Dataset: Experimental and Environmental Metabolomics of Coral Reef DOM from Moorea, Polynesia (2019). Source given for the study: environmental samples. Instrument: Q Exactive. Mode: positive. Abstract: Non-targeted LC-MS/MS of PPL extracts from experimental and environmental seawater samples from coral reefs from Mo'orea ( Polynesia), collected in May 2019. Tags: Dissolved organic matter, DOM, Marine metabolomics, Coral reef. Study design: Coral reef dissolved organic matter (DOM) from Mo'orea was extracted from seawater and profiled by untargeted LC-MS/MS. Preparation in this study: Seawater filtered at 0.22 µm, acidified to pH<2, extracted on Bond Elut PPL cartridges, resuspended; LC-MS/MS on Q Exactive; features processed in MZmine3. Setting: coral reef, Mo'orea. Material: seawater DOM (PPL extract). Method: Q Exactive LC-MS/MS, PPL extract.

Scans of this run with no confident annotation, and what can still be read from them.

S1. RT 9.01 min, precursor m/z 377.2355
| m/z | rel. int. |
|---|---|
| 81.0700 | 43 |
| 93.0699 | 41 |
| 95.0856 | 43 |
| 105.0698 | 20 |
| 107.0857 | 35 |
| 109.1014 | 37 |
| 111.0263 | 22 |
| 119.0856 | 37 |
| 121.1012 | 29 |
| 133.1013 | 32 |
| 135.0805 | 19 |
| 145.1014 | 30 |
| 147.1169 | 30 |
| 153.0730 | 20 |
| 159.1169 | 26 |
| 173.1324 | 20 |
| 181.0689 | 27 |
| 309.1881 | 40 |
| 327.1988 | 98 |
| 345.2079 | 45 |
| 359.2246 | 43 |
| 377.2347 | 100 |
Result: Tentative composition C19H37O5S+. The call may need more than this one scan.
Peaks: 81.0700 C6H9+; 93.0699 C7H9+; 95.0856 C7H11+; 105.0698 C8H9+; 107.0857 C8H11+; 109.1014 C8H13+; 111.0263 C6H7S+; 119.0856 C9H11+; 121.1012 C9H13+; 133.1013 C10H13+; 135.0805 C9H11O+; 145.1014 C11H13+; 147.1169 C11H15+; 153.0730 C9H13S+; 159.1169 C12H15+; 173.1324 C13H17+; 181.0689 C10H13OS+ loss of C9H24O4; 309.1881 C18H29O2S+ loss of CH8O3; 327.1988 C18H31O3S+ loss of CH6O2; 359.2246 C19H35O4S+ loss of H2O; 377.2347 C19H37O5S+ (precursor)

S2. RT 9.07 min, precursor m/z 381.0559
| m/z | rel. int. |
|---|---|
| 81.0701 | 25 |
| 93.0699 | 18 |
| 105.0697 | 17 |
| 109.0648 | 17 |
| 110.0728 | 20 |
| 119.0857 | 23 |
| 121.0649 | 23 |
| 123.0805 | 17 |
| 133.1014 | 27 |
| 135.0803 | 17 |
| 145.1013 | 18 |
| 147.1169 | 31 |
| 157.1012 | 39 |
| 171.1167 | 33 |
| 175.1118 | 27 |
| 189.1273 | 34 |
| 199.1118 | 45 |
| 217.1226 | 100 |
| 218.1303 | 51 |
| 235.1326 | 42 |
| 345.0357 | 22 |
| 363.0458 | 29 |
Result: Candidate ion formulas, none certain: C18H18ClO5S+ (score 0.24, explains 94%); C15H18BrN4O3+ (score 0.24, explains 94%). Neutral losses: H2O to 363.0458, 2 H2O to 345.0357. Fragments with one fitting formula: 171.1167 C13H15+, 157.1012 C12H13+, 147.1169 C11H15+, 145.1013 C11H13+, 135.0803 C9H11O+, 133.1014 C10H13+, 123.0805 C8H11O+, 121.0649 C8H9O+, 119.0857 C9H11+, 109.0648 C7H9O+, 105.0697 C8H9+, 93.0699 C7H9+, 81.0701 C6H9+.

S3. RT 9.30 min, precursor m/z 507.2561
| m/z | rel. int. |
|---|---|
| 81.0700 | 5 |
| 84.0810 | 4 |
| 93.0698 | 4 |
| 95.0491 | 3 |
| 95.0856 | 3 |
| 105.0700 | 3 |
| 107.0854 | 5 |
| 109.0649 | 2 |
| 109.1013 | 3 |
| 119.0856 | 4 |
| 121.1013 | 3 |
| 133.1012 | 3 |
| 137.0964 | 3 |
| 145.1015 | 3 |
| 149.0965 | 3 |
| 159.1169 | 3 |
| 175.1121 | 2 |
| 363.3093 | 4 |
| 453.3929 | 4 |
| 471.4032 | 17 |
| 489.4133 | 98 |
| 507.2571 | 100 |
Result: Composition C25H40NaO9+; not identified further. This ion alone may not settle the call.

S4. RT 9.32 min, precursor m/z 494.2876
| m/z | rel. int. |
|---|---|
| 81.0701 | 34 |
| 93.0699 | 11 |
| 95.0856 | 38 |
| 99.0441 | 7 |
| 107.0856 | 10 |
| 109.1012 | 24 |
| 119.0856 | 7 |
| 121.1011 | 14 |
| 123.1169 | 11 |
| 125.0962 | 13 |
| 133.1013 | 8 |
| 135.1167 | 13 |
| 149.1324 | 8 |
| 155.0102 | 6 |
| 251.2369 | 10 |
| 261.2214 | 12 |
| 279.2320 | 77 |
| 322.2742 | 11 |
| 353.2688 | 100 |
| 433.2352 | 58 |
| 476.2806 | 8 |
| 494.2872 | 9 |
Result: Ion C23H45NO8P+, likely [M+H]+ of C23H44NO8P; structure open. Class: Glycerophospholipids.
Peaks: 81.0701 C6H9+; 93.0699 C7H9+; 95.0856 C7H11+; 99.0441 C5H7O2+; 107.0856 C8H11+; 109.1012 C8H13+; 119.0856 C9H11+; 121.1011 C9H13+; 123.1169 C9H15+; 125.0962 C8H13O+; 133.1013 C10H13+; 135.1167 C10H15+; 149.1324 C11H17+; 155.0102 C3H8O5P+; 251.2369 C17H31O+; 261.2214 C18H29O+; 279.2320 C18H31O2+; 322.2742 C20H36NO2+ loss of C3H9O6P; 353.2688 C21H37O4+ loss of C2H8NO4P; 433.2352 C21H38O7P+ loss of C2H7NO; 494.2872 C23H45NO8P+ (precursor)

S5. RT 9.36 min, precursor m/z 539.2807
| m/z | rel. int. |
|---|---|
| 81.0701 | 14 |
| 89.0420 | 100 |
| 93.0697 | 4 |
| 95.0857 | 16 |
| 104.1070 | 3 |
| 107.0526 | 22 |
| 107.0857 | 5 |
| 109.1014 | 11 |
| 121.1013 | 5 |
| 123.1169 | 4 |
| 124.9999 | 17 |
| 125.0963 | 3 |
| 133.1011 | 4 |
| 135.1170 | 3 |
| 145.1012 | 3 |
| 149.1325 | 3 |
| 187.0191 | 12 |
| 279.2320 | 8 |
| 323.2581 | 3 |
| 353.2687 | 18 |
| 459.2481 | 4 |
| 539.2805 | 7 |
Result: Candidate ion formulas, none certain: C25H48O8PS+ (score 0.50, explains 94%). If right, neutral C25H47O8PS, [M+H]+. Under C25H48O8PS+: assigned ions: 353.2687 C21H37O4+, 279.2320 C18H31O2+, 187.0191 C4H12O4PS+, 124.9999 C2H6O4P+, 123.1169 C9H15+, 121.1013 C9H13+, 109.1014 C8H13+, 107.0857 C8H11+, 107.0526 C4H11OS+, 95.0857 C7H11+, 89.0420 C4H9S+, 81.0701 C6H9+.

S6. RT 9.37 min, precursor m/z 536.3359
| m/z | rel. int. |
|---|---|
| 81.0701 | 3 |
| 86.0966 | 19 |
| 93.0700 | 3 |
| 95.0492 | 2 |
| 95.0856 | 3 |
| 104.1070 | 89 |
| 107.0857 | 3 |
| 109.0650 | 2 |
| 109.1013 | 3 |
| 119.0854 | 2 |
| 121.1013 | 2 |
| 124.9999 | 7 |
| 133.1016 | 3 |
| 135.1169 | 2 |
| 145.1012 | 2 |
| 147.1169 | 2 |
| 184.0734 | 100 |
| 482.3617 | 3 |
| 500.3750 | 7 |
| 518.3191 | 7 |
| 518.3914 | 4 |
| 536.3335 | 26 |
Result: Tentatively the lipid LPC 18:2;O (C26H50NO8P, [M+H]+).
Peaks: 86.0966 C5H12N+; 104.1070 C5H14NO+; 124.9999 C2H6O4P+; 184.0734 C5H15NO4P+; 536.3335 C26H51NO8P+ (precursor)

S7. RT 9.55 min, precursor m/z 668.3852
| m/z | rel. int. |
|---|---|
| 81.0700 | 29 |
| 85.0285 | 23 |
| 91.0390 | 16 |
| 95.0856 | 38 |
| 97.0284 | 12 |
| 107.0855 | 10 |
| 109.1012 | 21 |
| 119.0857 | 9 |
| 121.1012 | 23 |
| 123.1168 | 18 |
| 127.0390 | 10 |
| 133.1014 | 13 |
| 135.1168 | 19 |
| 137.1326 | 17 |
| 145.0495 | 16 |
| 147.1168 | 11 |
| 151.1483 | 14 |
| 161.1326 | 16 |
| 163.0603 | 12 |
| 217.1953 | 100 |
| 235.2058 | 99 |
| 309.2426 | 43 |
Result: Tentative composition C31H58NO14+.
Peaks: 81.0700 C6H9+; 85.0285 C4H5O2+; 91.0390 C3H7O3+; 95.0856 C7H11+; 97.0284 C5H5O2+; 107.0855 C8H11+; 109.1012 C8H13+; 119.0857 C9H11+; 121.1012 C9H13+; 123.1168 C9H15+; 127.0390 C6H7O3+; 133.1014 C10H13+; 135.1168 C10H15+; 137.1326 C10H17+; 145.0495 C6H9O4+; 147.1168 C11H15+; 151.1483 C11H19+; 161.1326 C12H17+; 163.0603 C6H11O5+; 217.1953 C16H25+; 235.2058 C16H27O+; 309.2426 C19H33O3+

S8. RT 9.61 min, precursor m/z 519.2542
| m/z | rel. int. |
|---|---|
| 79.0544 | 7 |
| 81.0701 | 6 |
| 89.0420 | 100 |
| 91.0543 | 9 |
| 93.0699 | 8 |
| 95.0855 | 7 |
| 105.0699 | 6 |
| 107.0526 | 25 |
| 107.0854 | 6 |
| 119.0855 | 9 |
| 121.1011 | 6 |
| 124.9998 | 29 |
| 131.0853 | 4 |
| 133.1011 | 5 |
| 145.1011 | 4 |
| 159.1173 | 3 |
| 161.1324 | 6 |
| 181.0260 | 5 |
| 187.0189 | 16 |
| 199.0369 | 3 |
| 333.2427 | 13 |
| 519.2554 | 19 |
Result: Tentative composition C25H44O7PS+.
Peaks: 79.0544 C6H7+; 81.0701 C6H9+; 89.0420 C4H9S+; 91.0543 C7H7+; 93.0699 C7H9+; 95.0855 C7H11+; 105.0699 C8H9+; 107.0526 C4H11OS+; 107.0854 C8H11+; 119.0855 C9H11+; 121.1011 C9H13+; 124.9998 C2H6O4P+; 133.1011 C10H13+; 145.1011 C11H13+; 161.1324 C12H17+; 181.0260 C5H10O5P+; 333.2427 C21H33O3+ loss of C4H11O4PS; 519.2554 C25H44O7PS+ (precursor)

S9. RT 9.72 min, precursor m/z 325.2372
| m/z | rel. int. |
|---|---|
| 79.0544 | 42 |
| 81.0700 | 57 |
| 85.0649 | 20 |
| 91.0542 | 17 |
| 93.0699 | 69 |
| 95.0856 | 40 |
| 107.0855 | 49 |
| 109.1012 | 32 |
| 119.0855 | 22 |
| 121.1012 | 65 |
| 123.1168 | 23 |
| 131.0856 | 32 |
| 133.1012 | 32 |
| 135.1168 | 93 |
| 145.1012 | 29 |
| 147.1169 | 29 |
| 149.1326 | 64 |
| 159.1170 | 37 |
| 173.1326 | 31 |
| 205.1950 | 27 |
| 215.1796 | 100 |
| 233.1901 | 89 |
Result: Probably MG 16:3, C19H32O4, as [M+H]+.
Peaks: 79.0544 C6H7+; 81.0700 C6H9+; 85.0649 C5H9O+; 91.0542 C7H7+; 93.0699 C7H9+; 95.0856 C7H11+; 107.0855 C8H11+; 109.1012 C8H13+; 119.0855 C9H11+; 121.1012 C9H13+; 123.1168 C9H15+; 131.0856 C10H11+ loss of C9H22O4; 133.1012 C10H13+ loss of C9H20O4; 135.1168 C10H15+ loss of C9H18O4; 145.1012 C11H13+ loss of C8H20O4; 147.1169 C11H15+ loss of C8H18O4; 149.1326 C11H17+ loss of C8H16O4; 159.1170 C12H15+ loss of C7H18O4; 173.1326 C13H17+ loss of C6H16O4; 205.1950 C15H25+ loss of C4H8O4; 215.1796 C16H23+ loss of C3H10O4; 233.1901 C16H25O+ loss of C3H8O3

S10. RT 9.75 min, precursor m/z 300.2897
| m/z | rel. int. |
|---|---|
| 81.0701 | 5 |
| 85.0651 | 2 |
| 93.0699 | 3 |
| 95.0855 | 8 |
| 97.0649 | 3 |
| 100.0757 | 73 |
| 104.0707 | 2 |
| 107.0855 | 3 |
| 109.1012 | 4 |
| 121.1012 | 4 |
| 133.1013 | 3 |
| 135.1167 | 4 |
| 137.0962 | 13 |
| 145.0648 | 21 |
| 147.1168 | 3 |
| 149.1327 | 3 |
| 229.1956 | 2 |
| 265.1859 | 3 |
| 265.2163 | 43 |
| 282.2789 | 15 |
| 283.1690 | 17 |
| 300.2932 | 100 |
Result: Neutral losses: H2O to 282.2789. Fragments with one fitting formula: 100.0757 C5H10NO+, 95.0855 C7H11+, 81.0701 C6H9+.

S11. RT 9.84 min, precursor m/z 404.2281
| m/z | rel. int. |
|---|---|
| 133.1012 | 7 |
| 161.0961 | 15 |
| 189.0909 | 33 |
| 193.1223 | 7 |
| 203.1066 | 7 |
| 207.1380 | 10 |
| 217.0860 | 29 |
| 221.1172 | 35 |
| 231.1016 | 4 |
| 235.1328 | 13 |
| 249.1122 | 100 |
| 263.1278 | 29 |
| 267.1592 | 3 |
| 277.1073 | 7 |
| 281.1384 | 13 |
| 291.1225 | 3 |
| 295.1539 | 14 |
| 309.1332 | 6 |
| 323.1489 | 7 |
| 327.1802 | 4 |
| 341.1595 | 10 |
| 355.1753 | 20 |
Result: Ion C19H34NO8+, likely [M+NH4]+ of C19H30O8; structure open.
Peaks: 133.1012 C10H13+; 161.0961 C11H13O+; 189.0909 C12H13O2+; 193.1223 C12H17O2+; 203.1066 C13H15O2+; 207.1380 C13H19O2+ loss of C6H15NO6; 217.0860 C13H13O3+ loss of C6H21NO5; 221.1172 C13H17O3+ loss of C6H17NO5; 295.1539 C16H23O5+ loss of C3H11NO3; 309.1332 C16H21O6+ loss of C3H13NO2; 323.1489 C17H23O6+ loss of C2H11NO2; 327.1802 C17H27O6+ loss of C2H7NO2; 341.1595 C17H25O7+ loss of C2H9NO; 355.1753 C18H27O7+ loss of CH7NO

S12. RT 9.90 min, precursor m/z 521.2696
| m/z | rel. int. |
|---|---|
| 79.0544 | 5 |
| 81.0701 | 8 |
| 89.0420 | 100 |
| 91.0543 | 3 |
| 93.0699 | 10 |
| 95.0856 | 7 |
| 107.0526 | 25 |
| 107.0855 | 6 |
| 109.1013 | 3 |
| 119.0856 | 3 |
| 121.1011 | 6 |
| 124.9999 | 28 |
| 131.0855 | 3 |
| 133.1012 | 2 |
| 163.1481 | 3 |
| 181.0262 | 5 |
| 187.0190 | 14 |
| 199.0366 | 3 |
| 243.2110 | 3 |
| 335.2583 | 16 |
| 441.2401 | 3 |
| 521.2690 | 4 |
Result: Candidate ion formulas, none certain: C25H46O7PS+ (score 0.13, explains 100%). Fragments with one fitting formula: 121.1011 C9H13+, 107.0855 C8H11+, 95.0856 C7H11+, 93.0699 C7H9+, 81.0701 C6H9+, 79.0544 C6H7+.

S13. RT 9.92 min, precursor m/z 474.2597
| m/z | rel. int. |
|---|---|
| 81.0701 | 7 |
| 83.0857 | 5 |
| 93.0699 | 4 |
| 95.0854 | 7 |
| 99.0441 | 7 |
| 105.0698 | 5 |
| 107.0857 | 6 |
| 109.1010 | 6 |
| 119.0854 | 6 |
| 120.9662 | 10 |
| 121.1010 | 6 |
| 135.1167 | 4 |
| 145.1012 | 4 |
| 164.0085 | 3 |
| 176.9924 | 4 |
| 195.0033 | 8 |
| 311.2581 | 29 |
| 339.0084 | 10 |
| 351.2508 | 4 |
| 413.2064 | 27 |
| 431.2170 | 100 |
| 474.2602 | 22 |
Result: Ion C21H42NNaO7P+, likely [M+Na]+ of C21H42NO7P; structure open. Class: Glycerophospholipids.
Peaks: 81.0701 C6H9+; 83.0857 C6H11+; 95.0854 C7H11+; 99.0441 C5H7O2+; 105.0698 C8H9+; 107.0857 C8H11+; 109.1010 C8H13+; 119.0854 C9H11+; 121.1010 C9H13+; 135.1167 C10H15+; 145.1012 C11H13+; 176.9924 C3H7NaO5P+; 195.0033 C3H9NaO6P+; 311.2581 C19H35O3+ loss of C2H7NNaO4P; 351.2508 C19H36NaO4+ loss of C2H6NO3P; 413.2064 C19H35NaO6P+ loss of C2H7NO; 431.2170 C19H37NaO7P+ loss of C2H5N; 474.2602 C21H42NNaO7P+ (precursor)

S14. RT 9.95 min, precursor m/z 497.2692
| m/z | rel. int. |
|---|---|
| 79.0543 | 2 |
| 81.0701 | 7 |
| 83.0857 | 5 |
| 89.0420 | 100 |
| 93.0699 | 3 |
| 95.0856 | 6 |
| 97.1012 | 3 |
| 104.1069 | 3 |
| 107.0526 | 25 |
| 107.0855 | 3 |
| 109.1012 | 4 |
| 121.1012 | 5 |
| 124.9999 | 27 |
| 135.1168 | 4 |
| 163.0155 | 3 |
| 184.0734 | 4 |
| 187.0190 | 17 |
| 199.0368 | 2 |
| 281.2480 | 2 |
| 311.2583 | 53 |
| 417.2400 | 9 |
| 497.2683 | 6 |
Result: Candidate ion formulas, none certain: C28H42NaO4S+ (score 0.14, explains 97%). Fragments with one fitting formula: 121.1012 C9H13+, 95.0856 C7H11+, 81.0701 C6H9+.

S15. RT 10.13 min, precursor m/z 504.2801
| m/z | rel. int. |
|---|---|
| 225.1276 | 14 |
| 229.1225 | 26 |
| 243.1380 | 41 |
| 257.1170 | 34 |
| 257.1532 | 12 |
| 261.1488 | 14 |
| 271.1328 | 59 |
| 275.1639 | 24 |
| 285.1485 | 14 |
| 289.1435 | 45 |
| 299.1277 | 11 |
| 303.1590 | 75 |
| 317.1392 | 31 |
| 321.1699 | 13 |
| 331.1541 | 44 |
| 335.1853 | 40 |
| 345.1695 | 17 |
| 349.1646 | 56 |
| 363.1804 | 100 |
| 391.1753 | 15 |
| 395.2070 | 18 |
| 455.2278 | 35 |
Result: Tentative composition C24H42NO10+. A better scan would help confirm this. Some main peaks are unassigned, so the spectrum may be mixed.

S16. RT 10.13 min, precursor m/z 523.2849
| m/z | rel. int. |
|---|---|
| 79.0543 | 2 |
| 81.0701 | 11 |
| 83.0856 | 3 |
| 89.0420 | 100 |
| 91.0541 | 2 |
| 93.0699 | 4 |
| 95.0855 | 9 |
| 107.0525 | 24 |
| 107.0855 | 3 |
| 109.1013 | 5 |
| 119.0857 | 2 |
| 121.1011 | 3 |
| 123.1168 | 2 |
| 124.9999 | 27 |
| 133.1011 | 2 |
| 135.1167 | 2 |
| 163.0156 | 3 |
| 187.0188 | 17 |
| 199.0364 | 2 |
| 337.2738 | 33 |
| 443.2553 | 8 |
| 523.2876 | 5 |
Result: Fragments with one fitting formula: 95.0855 C7H11+, 81.0701 C6H9+.

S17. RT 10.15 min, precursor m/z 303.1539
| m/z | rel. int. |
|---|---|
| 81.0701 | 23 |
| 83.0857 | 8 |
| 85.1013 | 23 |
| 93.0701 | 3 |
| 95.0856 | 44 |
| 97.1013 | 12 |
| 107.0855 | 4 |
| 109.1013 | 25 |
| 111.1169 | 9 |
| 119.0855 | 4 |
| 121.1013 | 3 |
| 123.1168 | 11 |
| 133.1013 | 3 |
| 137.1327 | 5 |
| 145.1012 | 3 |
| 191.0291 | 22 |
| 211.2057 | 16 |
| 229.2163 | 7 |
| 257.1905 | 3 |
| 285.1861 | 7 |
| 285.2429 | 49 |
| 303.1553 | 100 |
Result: Fragments with one fitting formula: 145.1012 C11H13+, 137.1327 C10H17+, 133.1013 C10H13+, 123.1168 C9H15+, 121.1013 C9H13+, 119.0855 C9H11+, 111.1169 C8H15+, 109.1013 C8H13+, 107.0855 C8H11+, 97.1013 C7H13+, 95.0856 C7H11+, 93.0701 C7H9+, 85.1013 C6H13+, 83.0857 C6H11+, 81.0701 C6H9+.

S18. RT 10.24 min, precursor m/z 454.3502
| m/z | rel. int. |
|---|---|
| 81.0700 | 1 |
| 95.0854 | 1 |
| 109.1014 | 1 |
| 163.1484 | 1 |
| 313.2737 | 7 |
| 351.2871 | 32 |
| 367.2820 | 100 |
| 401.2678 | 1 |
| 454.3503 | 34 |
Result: Candidate ion formulas, none certain: C24H49NNaO5+ (score 0.11, explains 96%).

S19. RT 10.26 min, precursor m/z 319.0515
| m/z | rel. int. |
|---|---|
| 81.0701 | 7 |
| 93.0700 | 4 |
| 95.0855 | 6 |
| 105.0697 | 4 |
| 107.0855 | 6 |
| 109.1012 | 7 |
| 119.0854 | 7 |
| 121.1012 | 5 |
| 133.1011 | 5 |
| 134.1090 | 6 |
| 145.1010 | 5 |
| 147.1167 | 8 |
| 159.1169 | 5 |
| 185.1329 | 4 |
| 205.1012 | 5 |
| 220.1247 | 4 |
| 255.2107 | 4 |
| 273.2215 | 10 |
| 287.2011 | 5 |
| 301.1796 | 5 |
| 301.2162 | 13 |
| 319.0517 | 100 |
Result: Fragments with one fitting formula: 109.1012 C8H13+, 107.0855 C8H11+, 105.0697 C8H9+, 95.0855 C7H11+, 93.0700 C7H9+, 81.0701 C6H9+.

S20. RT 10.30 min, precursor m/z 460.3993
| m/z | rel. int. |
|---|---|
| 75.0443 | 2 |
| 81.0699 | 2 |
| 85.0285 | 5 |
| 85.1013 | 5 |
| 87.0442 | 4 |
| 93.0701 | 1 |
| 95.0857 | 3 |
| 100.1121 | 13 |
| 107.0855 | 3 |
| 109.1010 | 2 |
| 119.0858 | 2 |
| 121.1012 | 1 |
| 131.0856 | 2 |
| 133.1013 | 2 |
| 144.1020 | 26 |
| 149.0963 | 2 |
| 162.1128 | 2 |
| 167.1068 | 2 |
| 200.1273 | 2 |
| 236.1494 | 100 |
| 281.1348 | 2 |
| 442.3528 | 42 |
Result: Fragments with one fitting formula: 144.1020 C7H14NO2+, 100.1121 C6H14N+.

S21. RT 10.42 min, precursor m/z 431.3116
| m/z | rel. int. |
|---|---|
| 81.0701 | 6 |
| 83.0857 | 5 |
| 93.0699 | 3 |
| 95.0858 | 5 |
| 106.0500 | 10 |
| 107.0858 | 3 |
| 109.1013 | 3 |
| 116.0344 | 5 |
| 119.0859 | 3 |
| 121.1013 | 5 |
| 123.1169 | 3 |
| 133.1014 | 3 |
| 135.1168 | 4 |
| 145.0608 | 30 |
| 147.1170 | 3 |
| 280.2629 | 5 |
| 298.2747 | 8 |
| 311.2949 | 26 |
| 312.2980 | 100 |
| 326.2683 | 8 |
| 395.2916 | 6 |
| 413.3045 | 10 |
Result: Ion C22H43N2O6+, likely [M+H]+ of C22H42N2O6; structure open.

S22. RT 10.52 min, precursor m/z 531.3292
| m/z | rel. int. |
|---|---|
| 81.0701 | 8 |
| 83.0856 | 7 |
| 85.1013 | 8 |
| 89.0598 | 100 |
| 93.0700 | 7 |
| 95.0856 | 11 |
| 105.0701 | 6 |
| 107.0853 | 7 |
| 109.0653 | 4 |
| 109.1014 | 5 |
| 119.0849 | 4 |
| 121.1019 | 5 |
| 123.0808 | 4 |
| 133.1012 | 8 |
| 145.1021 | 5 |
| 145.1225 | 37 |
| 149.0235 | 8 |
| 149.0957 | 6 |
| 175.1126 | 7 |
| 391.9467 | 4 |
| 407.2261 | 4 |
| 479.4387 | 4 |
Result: Tentative composition C29H48NaO7+.
Peaks: 81.0701 C6H9+; 83.0856 C6H11+; 85.1013 C6H13+; 93.0700 C7H9+; 95.0856 C7H11+; 105.0701 C8H9+; 107.0853 C8H11+; 109.0653 C7H9O+; 109.1014 C8H13+; 119.0849 C9H11+; 121.1019 C9H13+; 133.1012 C10H13+; 145.1021 C11H13+; 145.1225 C8H17O2+; 149.0235 C8H5O3+; 149.0957 C10H13O+; 175.1126 C12H15O+
